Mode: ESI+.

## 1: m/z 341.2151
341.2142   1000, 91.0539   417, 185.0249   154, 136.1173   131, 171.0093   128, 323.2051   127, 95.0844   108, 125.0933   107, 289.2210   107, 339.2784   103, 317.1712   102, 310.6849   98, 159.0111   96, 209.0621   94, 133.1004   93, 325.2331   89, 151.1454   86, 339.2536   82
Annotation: Neutral losses: H2O to 323.2051. Fragments with one fitting formula: 133.1004 C10H13+, 91.0539 C7H7+. RT 6.0 min.

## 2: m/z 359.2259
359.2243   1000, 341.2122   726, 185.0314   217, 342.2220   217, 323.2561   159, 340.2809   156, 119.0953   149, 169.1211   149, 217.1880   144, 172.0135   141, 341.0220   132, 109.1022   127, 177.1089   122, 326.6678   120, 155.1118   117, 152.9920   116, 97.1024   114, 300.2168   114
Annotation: Fragments with one fitting formula: 109.1022 C8H13+. RT 6.1 min.

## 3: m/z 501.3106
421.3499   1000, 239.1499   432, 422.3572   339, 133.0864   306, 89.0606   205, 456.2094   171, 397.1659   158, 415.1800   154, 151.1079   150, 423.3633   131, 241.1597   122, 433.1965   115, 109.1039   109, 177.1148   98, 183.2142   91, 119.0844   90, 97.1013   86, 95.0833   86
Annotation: Fragments with one fitting formula: 133.0864 C6H13O3+, 97.1013 C7H13+, 89.0606 C4H9O2+. RT 6.1 min.

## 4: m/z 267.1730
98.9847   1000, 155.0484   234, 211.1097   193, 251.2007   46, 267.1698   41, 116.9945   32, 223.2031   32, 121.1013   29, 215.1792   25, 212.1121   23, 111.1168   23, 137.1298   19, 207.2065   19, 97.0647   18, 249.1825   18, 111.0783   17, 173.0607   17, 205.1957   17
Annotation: Tentatively Tributyl phosphate, CCCCOP(=O)(OCCCC)OCCCC or a related isomer (C12H27O4P, [M+H]+). This scan alone may not settle the call. (p = 0.57). RT 6.1 min.
Possible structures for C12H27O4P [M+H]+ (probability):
- Tributyl phosphate, CCCCOP(=O)(OCCCC)OCCCC (0.29)
- Triisobutyl phosphate, CC(C)COP(=O)(OCC(C)C)OCC(C)C (0.06)
- something else (0.65)
Peak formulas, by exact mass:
- 98.9847 = H4O4P+ (C12H24 lost)
- 211.1097 = C8H20O4P+ (C4H8 lost)
- 267.1698 = C12H28O4P+ precursor

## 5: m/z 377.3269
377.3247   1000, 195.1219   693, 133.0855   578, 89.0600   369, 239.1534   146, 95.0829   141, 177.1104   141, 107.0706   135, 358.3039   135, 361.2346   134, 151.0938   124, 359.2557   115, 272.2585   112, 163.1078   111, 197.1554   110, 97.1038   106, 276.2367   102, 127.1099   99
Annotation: Ion formula probably C21H45O5+. RT 6.1 min.

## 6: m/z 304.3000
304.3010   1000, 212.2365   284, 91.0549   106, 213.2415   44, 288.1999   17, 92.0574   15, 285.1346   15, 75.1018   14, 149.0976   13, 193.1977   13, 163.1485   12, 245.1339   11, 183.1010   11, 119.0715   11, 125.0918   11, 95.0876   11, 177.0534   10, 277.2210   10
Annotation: Tentatively Benzododecinium, CCCCCCCCCCCC[N+](C)(C)Cc1ccccc1 or a related isomer (C21H38N, [M]+). Likely class: Benzene and substituted derivatives. This scan alone may not settle the call. (p = 0.52). RT 6.1 min.
Possible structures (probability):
- Benzododecinium, CCCCCCCCCCCC[N+](C)(C)Cc1ccccc1 as [M]+ (0.52)
- N-benzyltetradecan-1-amine, CCCCCCCCCCCCCCNCc1ccccc1 as [M+H]+ (0.04)
- N-benzyl-N-methyltridecan-1-amine, CCCCCCCCCCCCCN(C)Cc1ccccc1 as [M+H]+ (in silico) (0.04)
- something else (0.40)
Peak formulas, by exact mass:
- 91.0549 = C7H7+
- 163.1485 = C12H19+ (C9H19N lost)
- 212.2365 = C14H30N+ (C7H8 lost)
- 304.3010 = C21H38N+ precursor

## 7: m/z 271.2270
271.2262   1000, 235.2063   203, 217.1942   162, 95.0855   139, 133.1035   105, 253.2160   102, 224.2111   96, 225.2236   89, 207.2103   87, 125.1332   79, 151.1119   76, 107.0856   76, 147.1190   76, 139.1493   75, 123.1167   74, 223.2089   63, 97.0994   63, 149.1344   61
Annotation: The ion is C16H31O3+. RT 6.1 min.

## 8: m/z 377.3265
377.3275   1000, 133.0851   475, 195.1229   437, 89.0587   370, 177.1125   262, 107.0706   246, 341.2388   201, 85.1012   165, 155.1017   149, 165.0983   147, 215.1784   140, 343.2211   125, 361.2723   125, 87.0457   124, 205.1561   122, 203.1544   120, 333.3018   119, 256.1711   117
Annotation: Ion formula probably C21H45O5+. RT 6.1 min.

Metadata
Listed for the study as a whole: Homo sapiens, environmental samples
Mass spectrometer: maXis
Preparation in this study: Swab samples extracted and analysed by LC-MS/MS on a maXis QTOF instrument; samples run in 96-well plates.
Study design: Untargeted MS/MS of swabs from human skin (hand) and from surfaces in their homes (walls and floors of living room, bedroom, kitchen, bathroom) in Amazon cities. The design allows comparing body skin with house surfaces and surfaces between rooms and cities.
Material: house wall surface
Data set: Amazon skin and environmental samples
Repository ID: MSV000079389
